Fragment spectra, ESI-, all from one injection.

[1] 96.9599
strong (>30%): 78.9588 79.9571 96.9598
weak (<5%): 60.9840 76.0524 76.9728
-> Likely inorganic or metal-containing ion. This scan alone may not settle the call. Retention time: 147 s. Energy setting: 35.

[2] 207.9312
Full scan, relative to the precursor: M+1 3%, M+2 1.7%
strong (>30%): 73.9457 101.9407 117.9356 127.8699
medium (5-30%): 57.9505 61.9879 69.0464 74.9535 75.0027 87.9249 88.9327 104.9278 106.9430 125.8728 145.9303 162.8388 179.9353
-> Likely inorganic or metal-containing ion. Retention time: 145 s. Energy setting: 35.

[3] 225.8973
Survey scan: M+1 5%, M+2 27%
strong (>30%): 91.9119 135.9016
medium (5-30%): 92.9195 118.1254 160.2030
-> Likely inorganic or metal-containing ion. Retention time: 146 s. Energy setting: 35.

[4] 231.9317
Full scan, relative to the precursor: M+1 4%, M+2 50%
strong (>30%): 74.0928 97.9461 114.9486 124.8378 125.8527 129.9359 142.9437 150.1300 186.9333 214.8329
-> Likely inorganic or metal-containing ion. Retention time: 146 s. Energy setting: 35.

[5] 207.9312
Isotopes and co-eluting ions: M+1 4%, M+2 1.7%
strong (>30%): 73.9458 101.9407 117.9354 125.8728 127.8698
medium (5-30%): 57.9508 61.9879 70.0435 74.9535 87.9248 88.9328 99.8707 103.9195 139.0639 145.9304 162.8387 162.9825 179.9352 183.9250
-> Likely inorganic or metal-containing ion. Retention time: 150 s. Energy setting: 35.

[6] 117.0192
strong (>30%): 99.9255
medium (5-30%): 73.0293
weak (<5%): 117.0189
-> Likely inorganic or metal-containing ion. The spectrum may be mixed. Retention time: 146 s. Energy setting: 35.

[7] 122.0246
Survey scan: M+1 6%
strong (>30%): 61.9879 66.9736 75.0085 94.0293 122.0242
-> Ion formula probably C6H4NO2-. This scan alone may not settle the call. Some main peaks are unassigned, so the spectrum may be mixed. Retention time: 146 s. Energy setting: 35.

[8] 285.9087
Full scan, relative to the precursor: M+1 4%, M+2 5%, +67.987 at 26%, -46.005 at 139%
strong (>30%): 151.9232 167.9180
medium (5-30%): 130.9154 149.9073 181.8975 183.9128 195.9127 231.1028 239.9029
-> Likely inorganic or metal-containing ion. Retention time: 148 s. Energy setting: 35.

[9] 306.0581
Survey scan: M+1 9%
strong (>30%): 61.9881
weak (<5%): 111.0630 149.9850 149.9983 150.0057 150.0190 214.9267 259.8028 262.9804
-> Candidate ion formulas, none certain: C9H12N3O9- (score 0.49, explains 29%). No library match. Retention time: 148 s. Energy setting: 35.

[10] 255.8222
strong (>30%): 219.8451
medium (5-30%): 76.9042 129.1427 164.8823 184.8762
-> Likely inorganic or metal-containing ion. Retention time: 148 s. Energy setting: 35.

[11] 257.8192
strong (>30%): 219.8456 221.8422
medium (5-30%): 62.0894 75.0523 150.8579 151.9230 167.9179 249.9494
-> Likely inorganic or metal-containing ion. Retention time: 147 s. Energy setting: 35.

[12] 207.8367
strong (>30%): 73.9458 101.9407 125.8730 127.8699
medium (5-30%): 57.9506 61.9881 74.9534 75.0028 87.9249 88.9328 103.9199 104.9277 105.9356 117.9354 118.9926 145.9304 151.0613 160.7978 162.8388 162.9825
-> Likely inorganic or metal-containing ion. The spectrum may be mixed. Retention time: 147 s. Energy setting: 35.

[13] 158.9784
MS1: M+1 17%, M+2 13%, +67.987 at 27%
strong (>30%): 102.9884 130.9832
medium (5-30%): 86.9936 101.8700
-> Likely magnesium adduct ion: MgC3H3O6-. Retention time: 148 s. Energy setting: 35.

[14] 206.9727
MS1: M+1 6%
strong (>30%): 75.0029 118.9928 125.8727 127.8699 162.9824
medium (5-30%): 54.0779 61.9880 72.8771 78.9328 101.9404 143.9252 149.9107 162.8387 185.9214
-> Likely inorganic or metal-containing ion. Retention time: 149 s. Energy setting: 35.

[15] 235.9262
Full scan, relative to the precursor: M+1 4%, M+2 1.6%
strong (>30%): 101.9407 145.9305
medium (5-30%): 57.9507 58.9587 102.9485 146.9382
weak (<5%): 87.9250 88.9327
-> Likely inorganic or metal-containing ion. Retention time: 149 s. Energy setting: 35.

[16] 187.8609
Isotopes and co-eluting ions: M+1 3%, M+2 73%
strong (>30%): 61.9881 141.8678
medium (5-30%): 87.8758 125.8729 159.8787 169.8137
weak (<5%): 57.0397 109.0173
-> Likely inorganic or metal-containing ion. This scan alone may not settle the call. Retention time: 145 s. Energy setting: 35.

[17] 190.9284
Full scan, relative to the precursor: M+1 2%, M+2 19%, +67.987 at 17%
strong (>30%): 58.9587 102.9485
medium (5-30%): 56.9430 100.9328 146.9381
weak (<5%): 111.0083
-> Likely inorganic or metal-containing ion. Retention time: 147 s. Energy setting: 35.

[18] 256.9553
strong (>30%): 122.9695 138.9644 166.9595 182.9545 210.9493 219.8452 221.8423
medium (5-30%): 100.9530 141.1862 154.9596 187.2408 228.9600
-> Likely inorganic or metal-containing ion. Retention time: 148 s. Energy setting: 35.

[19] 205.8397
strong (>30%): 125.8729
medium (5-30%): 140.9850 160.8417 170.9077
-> Likely inorganic or metal-containing ion. Retention time: 147 s. Energy setting: 35.

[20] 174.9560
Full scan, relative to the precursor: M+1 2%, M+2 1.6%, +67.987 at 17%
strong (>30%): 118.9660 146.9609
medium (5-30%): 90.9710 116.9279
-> Likely calcium adduct ion: CaC3H3O6-. Retention time: 145 s. Energy setting: 35.

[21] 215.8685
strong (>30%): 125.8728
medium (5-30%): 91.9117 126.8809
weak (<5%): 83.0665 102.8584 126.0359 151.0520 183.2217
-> Likely inorganic or metal-containing ion. Retention time: 146 s. Energy setting: 35.

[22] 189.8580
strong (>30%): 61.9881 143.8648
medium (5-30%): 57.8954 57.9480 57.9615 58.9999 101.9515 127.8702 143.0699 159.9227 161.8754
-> Likely inorganic or metal-containing ion. Retention time: 146 s. Energy setting: 35.

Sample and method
Organism or sample type: Vibrio cholerae
Instrument: Thermo Fusion Orbitrap
Study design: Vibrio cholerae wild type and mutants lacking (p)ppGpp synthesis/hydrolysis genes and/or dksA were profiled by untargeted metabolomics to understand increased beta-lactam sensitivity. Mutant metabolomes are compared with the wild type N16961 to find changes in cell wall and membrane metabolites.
Genotype: wild type
Method: rp neg
Strain: N16961 background
Material: bacterial cells
This injection: sample source: Bacterial origin
Dataset: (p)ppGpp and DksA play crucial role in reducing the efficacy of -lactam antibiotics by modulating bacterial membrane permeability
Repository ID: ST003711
